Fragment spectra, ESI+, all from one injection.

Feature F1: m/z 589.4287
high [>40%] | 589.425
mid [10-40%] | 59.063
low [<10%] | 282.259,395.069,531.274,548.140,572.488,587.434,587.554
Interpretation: Tentative composition C30H62NaO9+. This ion alone may not settle the call. Eluted at 2.5 min.

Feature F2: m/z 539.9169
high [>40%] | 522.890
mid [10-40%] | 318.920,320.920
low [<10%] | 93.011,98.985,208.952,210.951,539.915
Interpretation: Reads as inorganic or metal-containing ion. Estimated probability 0.80. Eluted at 1.1 min.

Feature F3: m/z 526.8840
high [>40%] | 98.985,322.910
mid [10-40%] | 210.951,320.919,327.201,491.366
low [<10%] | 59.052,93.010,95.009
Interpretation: Reads as inorganic or metal-containing ion. Estimated probability 0.80. Eluted at 1.1 min.

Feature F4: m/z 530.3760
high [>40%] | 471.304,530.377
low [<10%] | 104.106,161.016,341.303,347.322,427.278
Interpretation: Precursor loses C3H9N to 471.304. Small ions: 104.106 C5H14NO+. No confident formula. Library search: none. Eluted at 2.5 min.

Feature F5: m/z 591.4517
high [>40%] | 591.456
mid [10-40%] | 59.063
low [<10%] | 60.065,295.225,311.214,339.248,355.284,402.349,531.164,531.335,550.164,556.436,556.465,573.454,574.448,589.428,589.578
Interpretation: Tentative composition C34H64NaO6+. This ion alone may not settle the call. Eluted at 2.3 min.

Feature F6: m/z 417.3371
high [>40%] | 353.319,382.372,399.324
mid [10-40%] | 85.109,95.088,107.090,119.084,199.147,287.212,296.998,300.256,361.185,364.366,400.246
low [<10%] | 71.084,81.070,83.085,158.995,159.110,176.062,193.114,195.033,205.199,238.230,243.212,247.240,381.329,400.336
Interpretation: Tentative composition C27H45O3+. This spectrum alone may not be enough to confirm it. Eluted at 3.3 min.

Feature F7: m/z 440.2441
high [>40%] | 133.064 [C9H9O+],273.148 [C17H21O3+],289.143 [C17H21O4+],423.329
mid [10-40%] | 139.077 [C8H11O2+],423.214 [C26H31O5+ (NH3 lost)],440.245 [C26H34NO5+ (precursor)]
low [<10%] | 89.059,95.052,121.067 [C8H9O+],123.080 [C8H11O+],133.088,149.025,151.074 [C9H11O2+],177.115,229.213,241.154,283.170 [C19H23O2+],321.212,387.293,405.282
Interpretation: Ion C26H34NO5+, likely [M+NH4]+ of C26H30O5; structure open. Estimated probability 0.77. Eluted at 1.3 min.

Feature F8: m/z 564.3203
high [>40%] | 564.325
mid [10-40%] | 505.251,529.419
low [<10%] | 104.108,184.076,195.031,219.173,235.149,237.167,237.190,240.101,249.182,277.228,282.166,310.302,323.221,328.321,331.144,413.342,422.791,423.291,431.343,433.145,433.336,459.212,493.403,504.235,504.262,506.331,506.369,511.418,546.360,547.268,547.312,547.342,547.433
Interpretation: Precursor loses C3H9N to 505.251. Small ions: 104.108 C5H14NO+. Commonly read as 104.108 (choline), though other structures fit. No confident formula. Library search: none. Eluted at 2.6 min.

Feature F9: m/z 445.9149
high [>40%] | 428.891 [C9H16Cl6O4P+ (NH3 lost)]
mid [10-40%] | 98.985,208.953 [C3H8Cl2O4P+],318.922
low [<10%] | 445.917 [C9H19Cl6NO4P+ (precursor)]
Interpretation: [M+NH4]+ of C9H15Cl6O4P, probably Tris(1,3-dichloro-2-propyl) phosphate, O=P(OC(CCl)CCl)(OC(CCl)CCl)OC(CCl)CCl. Class: Organic phosphoric acids and derivatives. Estimated probability 0.74. Eluted at 0.8 min.
Possible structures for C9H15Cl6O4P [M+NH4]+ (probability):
74% Tris(1,3-dichloro-2-propyl) phosphate, O=P(OC(CCl)CCl)(OC(CCl)CCl)OC(CCl)CCl
7% tris(2,3-dichloropropyl) phosphate, O=P(OCC(Cl)CCl)(OCC(Cl)CCl)OCC(Cl)CCl
19% not listed

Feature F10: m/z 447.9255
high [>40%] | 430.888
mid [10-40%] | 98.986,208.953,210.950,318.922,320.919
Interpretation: Reads as inorganic or metal-containing ion. Estimated probability 0.80. Eluted at 0.9 min.

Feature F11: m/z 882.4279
high [>40%] | 453.164,865.400 [C40H65O20+ (NH3 lost)],882.427 [C40H68NO20+ (precursor)]
mid [10-40%] | 437.190,438.193 [C25H28NO6+],467.150 [C29H23O6+],467.194,468.197
low [<10%] | 217.103,389.186,415.205 [C31H27O+],433.211,454.171 [C21H28NO10+],468.156,865.455,873.917
Interpretation: [2M+NH4]+ of C20H32O10; best candidate, uncertain: 1,4,7,14,17,20-hexaoxacyclohexacosane-8,13,21,26-tetrone, O=C1CCCCC(=O)OCCOCCOC(=O)CCCCC(=O)OCCOCCO1. Class: Carboxylic acids and derivatives. This ion alone may not settle the call. Estimated probability 0.65. Eluted at 0.6 min.

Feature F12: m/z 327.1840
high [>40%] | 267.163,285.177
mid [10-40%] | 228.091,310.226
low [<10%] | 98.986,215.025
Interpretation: Reads as metal adduct ion. Estimated probability 0.59. Eluted at 1.5 min.

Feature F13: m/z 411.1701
high [>40%] | 217.019,327.076 [C18H16O4P+ (C6H12 lost)],369.125 [C21H22O4P+ (C3H6 lost)],411.174 [C24H28O4P+ (precursor)]
mid [10-40%] | 195.037
low [<10%] | 149.021,215.026,233.023,394.224
Interpretation: Ion C24H28O4P+, likely [M+H]+ of C24H27O4P; structure open. Estimated probability 0.70. Eluted at 2.4 min.
Possible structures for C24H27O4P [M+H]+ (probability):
18% Bis(2-isopropylphenyl) phenyl phosphate, CC(C)c1ccccc1OP(=O)(Oc1ccccc1)Oc1ccccc1C(C)C
4% phenyl bis(4-propan-2-ylphenyl) phosphate, CC(C)c1ccc(OP(=O)(Oc2ccccc2)Oc2ccc(C(C)C)cc2)cc1
3% [3,4-di(propan-2-yl)phenyl] diphenyl phosphate, CC(C)c1ccc(OP(=O)(Oc2ccccc2)Oc2ccccc2)cc1C(C)C
75% not listed

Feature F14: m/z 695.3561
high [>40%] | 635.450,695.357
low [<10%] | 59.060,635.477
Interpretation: Tentative composition C35H57N2O8P2+. This ion alone may not settle the call. Eluted at 3.1 min.

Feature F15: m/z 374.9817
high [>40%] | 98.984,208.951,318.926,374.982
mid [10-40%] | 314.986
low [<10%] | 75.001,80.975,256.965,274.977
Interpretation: Reads as inorganic or metal-containing ion. Estimated probability 0.80. Eluted at 1.0 min.

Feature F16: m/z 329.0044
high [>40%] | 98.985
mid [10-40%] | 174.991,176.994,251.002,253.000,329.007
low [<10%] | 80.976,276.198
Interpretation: No confident formula. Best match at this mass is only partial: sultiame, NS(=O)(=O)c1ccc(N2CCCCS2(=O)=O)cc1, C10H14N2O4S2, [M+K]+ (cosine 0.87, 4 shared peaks). Eluted at 0.6 min.

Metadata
Source: Homo sapiens
Study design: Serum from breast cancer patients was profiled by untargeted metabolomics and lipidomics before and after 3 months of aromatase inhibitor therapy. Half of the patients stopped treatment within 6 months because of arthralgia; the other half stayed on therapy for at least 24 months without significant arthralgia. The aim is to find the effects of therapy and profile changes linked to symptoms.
This injection: clinical group: stopped therapy within 6 months due to arthralgia; method: positive mode; time: 3 months; treatment: aromatase inhibitor therapy; material: serum
Dataset: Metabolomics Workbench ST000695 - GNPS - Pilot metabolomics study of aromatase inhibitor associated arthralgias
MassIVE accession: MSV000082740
